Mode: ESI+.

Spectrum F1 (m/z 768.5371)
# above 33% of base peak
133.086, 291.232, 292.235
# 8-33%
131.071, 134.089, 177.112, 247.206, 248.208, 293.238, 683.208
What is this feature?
Tentative composition C39H76NO13+. The selected precursor is its M+2 isotope peak. RT = 15.3 min

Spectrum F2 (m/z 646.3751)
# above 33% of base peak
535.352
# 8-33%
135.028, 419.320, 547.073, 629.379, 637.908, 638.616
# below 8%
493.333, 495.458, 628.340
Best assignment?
Ion formula C39H52NO7+; adduct and structure open. A better scan would help confirm this. RT = 15.4 min

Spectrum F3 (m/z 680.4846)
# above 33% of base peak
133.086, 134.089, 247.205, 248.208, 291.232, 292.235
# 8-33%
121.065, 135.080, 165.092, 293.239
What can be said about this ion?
Tentative composition C35H68NO11+. The selected precursor is its M+2 isotope peak. RT = 15.7 min

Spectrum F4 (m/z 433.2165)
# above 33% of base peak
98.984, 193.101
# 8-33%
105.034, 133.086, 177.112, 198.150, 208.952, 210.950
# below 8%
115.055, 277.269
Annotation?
Low-mass fragments fit 133.086 C6H13O3+, 115.055 C9H7+. No formula scored well. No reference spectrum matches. RT = 16.2 min

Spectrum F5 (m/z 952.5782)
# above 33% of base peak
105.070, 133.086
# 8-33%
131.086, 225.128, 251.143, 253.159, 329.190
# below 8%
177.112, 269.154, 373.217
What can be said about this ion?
Low-mass fragments fit 133.086 C6H13O3+, 131.086 C10H11+, 105.070 C8H9+. No formula scored well. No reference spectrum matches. RT = 16.2 min

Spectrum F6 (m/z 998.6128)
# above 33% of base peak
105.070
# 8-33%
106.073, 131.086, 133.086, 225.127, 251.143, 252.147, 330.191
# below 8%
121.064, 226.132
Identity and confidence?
Low-mass fragments fit 133.086 C6H13O3+, 131.086 C10H11+, 105.070 C8H9+. No formula scored well. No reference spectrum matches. RT = 16.3 min

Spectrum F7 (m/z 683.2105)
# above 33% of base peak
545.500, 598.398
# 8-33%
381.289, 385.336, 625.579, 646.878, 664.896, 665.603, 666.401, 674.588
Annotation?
Tentative composition C36H36NaO12+. This ion alone may not settle the call. RT = 16.4 min

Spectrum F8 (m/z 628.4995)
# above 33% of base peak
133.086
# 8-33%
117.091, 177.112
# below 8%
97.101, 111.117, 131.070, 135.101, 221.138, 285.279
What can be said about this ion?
Tentatively CCCCCCCCCCCCCCOCCOCCOCCOCCOCCOCCOCCOCCOCCO or a related isomer (C32H66O10, [M+NH4]+). Class: Organooxygen compounds. RT = 16.6 min.
Peak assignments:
  m/z 221.138 C10H21O5+
  m/z 177.112 C8H17O4+
  m/z 133.086 C6H13O3+
  m/z 117.091 C6H13O2+
  m/z 111.117 C8H15+
  m/z 97.101 C7H13+
Ranked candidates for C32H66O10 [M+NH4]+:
  CCCCCCCCCCCCCCOCCOCCOCCOCCOCCOCCOCCOCCOCCO: 0.31
  other: 0.69

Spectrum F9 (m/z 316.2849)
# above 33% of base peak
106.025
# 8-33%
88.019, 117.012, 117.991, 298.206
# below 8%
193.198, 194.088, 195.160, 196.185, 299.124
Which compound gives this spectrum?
Tentative composition C18H38NO3+. Much of the strong signal is not assigned to this ion. RT = 16.6 min

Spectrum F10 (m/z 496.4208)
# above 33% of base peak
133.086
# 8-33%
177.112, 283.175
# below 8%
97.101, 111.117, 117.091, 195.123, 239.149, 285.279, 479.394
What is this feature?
Tentatively 3,6,9,12,15,18-Hexaoxadotriacontan-1-ol, CCCCCCCCCCCCCCOCCOCCOCCOCCOCCOCCO or a related isomer (C26H54O7, [M+NH4]+). Class: Organooxygen compounds. RT = 16.7 min.
Peak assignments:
  m/z 479.394 C26H55O7+
  m/z 283.175 C12H27O7+
  m/z 239.149 C10H23O6+
  m/z 195.123 C8H19O5+
  m/z 117.091 C6H13O2+
  m/z 111.117 C8H15+
  m/z 97.101 C7H13+
Ranked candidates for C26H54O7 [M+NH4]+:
  3,6,9,12,15,18-Hexaoxadotriacontan-1-ol, CCCCCCCCCCCCCCOCCOCCOCCOCCOCCOCCO: 0.34
  other: 0.66

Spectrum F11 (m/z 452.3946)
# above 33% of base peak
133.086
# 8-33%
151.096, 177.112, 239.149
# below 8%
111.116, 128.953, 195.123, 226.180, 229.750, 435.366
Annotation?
Tentatively CCCCCCCCCCCCCCOCCOCCOCCOCCOCCO or a related isomer (C24H50O6, [M+NH4]+). Class: Organooxygen compounds. RT = 16.7 min.
Peak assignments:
  m/z 435.366 C24H51O6+
  m/z 239.149 C10H23O6+
  m/z 226.180 C13H24NO2+
  m/z 195.123 C8H19O5+
  m/z 151.096 C6H15O4+
  m/z 111.116 C8H15+
Ranked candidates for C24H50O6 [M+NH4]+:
  CCCCCCCCCCCCCCOCCOCCOCCOCCOCCO: 0.45
  other: 0.55

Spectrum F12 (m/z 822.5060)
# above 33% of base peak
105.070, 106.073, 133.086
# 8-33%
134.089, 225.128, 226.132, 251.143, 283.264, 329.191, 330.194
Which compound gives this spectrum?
Low-mass fragments fit 133.086 C6H13O3+, 105.070 C8H9+. No formula scored well. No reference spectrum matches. RT = 17.3 min

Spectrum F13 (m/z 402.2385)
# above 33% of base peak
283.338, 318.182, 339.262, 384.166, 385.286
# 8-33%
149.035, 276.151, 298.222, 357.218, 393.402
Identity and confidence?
Tentative composition C22H32N3O4+. RT = 17.7 min

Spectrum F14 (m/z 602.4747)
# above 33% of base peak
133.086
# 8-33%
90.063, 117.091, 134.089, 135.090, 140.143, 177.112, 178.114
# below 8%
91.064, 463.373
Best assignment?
Tentative composition C30H66NO10+. The selected precursor is its M+2 isotope peak. RT = 17.8 min

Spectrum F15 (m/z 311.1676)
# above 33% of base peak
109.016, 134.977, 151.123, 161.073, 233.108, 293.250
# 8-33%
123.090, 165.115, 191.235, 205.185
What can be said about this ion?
Low-mass fragments fit 151.123 C9H15N2+. No formula scored well. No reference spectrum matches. RT = 17.9 min

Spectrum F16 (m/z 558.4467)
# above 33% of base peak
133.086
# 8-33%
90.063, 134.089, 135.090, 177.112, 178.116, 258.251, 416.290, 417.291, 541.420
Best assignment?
Neutral losses: NH3 to 541.420. Low-mass fragments fit 133.086 C6H13O3+. No formula scored well. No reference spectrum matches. RT = 18.0 min

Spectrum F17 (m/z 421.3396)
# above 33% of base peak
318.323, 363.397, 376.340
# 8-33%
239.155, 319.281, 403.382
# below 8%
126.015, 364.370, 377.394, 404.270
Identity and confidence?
Tentative composition C23H46N2NaO3+. A better scan would help confirm this. RT = 18.3 min

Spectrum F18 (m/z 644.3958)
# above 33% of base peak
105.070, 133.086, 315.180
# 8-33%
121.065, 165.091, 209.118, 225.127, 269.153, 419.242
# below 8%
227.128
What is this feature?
Low-mass fragments fit 133.086 C6H13O3+, 121.065 C8H9O+, 105.070 C8H9+. Tentative formulas, best first: C40H54NO6+ (96% of fragment height). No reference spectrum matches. RT = 18.4 min

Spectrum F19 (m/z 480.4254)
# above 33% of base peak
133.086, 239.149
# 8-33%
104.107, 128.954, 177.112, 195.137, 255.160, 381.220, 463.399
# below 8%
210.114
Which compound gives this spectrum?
Tentatively 2-[2-[2-[2-(2-hexadecoxyethoxy)ethoxy]ethoxy]ethoxy]ethanol, CCCCCCCCCCCCCCCCOCCOCCOCCOCCOCCO or a related isomer (C26H54O6, [M+NH4]+). Class: Organooxygen compounds. RT = 18.9 min.
Peak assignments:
  m/z 463.399 C26H55O6+
  m/z 239.149 C10H23O6+
  m/z 195.137 C12H19O2+
Ranked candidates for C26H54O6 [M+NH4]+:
  2-[2-[2-[2-(2-hexadecoxyethoxy)ethoxy]ethoxy]ethoxy]ethanol, CCCCCCCCCCCCCCCCOCCOCCOCCOCCOCCO: 0.30
  other: 0.70

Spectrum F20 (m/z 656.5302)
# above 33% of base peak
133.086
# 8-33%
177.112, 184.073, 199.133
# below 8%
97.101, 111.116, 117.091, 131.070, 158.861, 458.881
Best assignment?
Tentatively CCCCCCCCCCCCCCCCOCCOCCOCCOCCOCCOCCOCCOCCOCCO or a related isomer (C34H70O10, [M+NH4]+). Class: Organooxygen compounds. RT = 19.0 min.
Peak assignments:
  m/z 199.133 C11H19O3+
  m/z 117.091 C6H13O2+
  m/z 97.101 C7H13+
Ranked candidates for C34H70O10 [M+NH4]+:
  CCCCCCCCCCCCCCCCOCCOCCOCCOCCOCCOCCOCCOCCOCCO: 0.36
  other: 0.64

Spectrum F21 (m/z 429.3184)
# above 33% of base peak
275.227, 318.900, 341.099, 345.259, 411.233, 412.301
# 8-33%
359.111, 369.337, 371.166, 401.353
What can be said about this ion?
Tentative composition C22H46NaO6+. This ion alone may not settle the call. RT = 19.1 min

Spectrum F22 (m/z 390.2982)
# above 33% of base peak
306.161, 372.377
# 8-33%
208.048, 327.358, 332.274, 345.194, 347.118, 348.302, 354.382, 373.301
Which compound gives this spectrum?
Ion formula C22H41NNaO3+; adduct and structure open. This ion alone may not settle the call. RT = 19.5 min

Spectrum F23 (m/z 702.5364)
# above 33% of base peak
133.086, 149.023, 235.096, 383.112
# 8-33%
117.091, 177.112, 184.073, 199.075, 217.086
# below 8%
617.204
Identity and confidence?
Tentative composition C35H76NO12+. RT = 19.6 min.
Peak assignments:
  m/z 235.096 C13H15O4+
  m/z 217.086 C13H13O3+
  m/z 199.075 C13H11O2+
  m/z 184.073 C9H12O4+•
  m/z 177.112 C8H17O4+
  m/z 149.023 C8H5O3+
  m/z 133.086 C6H13O3+
  m/z 117.091 C6H13O2+
Ranked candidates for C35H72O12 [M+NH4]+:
  CCCCCCCCCCCCCOCCOCCOCCOCCOCCOCCOCCOCCOCCOCCOCCO: 0.10
  CC(C)CCCCCCCCCCOCCOCCOCCOCCOCCOCCOCCOCCOCCOCCOCCO: 0.07
  other: 0.83

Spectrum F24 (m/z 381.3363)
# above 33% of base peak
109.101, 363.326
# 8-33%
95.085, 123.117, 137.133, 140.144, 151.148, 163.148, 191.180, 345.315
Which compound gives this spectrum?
Ion C24H45O3+, likely [M+H]+ of C24H44O3; structure open. RT = 20.4 min.
Peak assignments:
  m/z 363.326 C24H43O2+
  m/z 345.315 C24H41O+
  m/z 191.180 C14H23+
  m/z 163.148 C12H19+
  m/z 151.148 C11H19+
  m/z 137.133 C10H17+
  m/z 123.117 C9H15+
  m/z 109.101 C8H13+
  m/z 95.085 C7H11+

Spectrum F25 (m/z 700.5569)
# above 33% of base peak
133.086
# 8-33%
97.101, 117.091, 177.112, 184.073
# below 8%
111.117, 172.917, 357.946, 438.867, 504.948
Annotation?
Tentatively CCCCCCCCCCCCCCCCOCCOCCOCCOCCOCCOCCOCCOCCOCCOCCO or a related isomer (C36H74O11, [M+NH4]+). Class: Organooxygen compounds. RT = 20.6 min.
Peak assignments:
  m/z 184.073 C9H12O4+•
  m/z 177.112 C8H17O4+
  m/z 133.086 C6H13O3+
  m/z 117.091 C6H13O2+
  m/z 111.117 C8H15+
  m/z 97.101 C7H13+
Ranked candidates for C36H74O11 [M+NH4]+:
  CCCCCCCCCCCCCCCCOCCOCCOCCOCCOCCOCCOCCOCCOCCOCCO: 0.30
  other: 0.70

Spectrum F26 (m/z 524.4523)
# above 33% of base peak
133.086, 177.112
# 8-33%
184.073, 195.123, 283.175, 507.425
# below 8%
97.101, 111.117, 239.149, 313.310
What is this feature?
Tentatively CCCCCCCCCCCCCCCCOCCOCCOCCOCCOCCOCCO or a related isomer (C28H58O7, [M+NH4]+). Class: Organooxygen compounds. RT = 20.8 min.
Peak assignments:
  m/z 507.425 C28H59O7+
  m/z 283.175 C12H27O7+
  m/z 239.149 C10H23O6+
  m/z 195.123 C8H19O5+
  m/z 111.117 C8H15+
  m/z 97.101 C7H13+
Ranked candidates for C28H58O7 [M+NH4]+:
  CCCCCCCCCCCCCCCCOCCOCCOCCOCCOCCOCCO: 0.29
  other: 0.71

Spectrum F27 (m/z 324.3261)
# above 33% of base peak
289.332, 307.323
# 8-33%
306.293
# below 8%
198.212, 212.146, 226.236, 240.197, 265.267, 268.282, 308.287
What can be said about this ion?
Tentative composition C21H42NO+. RT = 21.0 min

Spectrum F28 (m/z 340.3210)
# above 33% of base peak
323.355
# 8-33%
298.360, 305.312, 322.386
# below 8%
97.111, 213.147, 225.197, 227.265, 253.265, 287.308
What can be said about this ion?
Tentative composition C21H42NO2+. Much of the strong signal is not assigned to this ion. RT = 21.1 min

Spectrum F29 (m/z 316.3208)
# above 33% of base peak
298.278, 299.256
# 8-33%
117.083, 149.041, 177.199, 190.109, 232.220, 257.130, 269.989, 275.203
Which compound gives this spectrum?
Tentative composition C19H42NO2+. Much of the strong signal is not assigned to this ion. RT = 21.3 min

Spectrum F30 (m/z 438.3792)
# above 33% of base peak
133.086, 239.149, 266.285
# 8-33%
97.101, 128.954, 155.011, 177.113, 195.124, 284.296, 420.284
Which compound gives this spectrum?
Tentative composition C23H52NO6+. The call may need more than this one scan. RT = 21.3 min.
Peak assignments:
  m/z 239.149 C10H23O6+
  m/z 97.101 C7H13+
Ranked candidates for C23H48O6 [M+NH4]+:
  2-[2-[2-[2-(2-tridecoxyethoxy)ethoxy]ethoxy]ethoxy]ethanol, CCCCCCCCCCCCCOCCOCCOCCOCCOCCO: 0.29
  other: 0.71

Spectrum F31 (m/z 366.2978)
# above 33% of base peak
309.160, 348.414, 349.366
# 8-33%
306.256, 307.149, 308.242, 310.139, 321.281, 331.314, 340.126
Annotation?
Ion formula C20H41NNaO3+; adduct and structure open. This ion alone may not settle the call. Much of the strong signal is not assigned to this ion. RT = 21.8 min

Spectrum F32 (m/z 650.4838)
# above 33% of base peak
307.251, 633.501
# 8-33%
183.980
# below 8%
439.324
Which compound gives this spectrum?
Tentative composition C32H69NNaO10+. This ion alone may not settle the call. Much of the strong signal is not assigned to this ion. RT = 21.8 min

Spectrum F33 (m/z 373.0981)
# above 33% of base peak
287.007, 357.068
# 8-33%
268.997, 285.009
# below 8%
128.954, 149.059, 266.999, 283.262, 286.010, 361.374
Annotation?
Tentative formulas, best first: C13H17N4O9+ (45% of fragment height). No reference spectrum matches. RT = 22.0 min

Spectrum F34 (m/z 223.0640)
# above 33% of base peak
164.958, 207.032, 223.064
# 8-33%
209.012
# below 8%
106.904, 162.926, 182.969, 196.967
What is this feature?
Likely siloxane background ion. RT = 22.1 min

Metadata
Organism or sample type: Homo sapiens
Instrument: LTQ Orbitrap Velos
Preparation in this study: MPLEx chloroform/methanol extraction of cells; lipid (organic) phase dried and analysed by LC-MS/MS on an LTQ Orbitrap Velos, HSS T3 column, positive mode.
Time: 12 h
Method: lipidomics LC-MS/MS, positive mode, HSS T3, LTQ Orbitrap Velos
Material: primary lung fibroblasts
Treatment: mock infection (no virus)
Title: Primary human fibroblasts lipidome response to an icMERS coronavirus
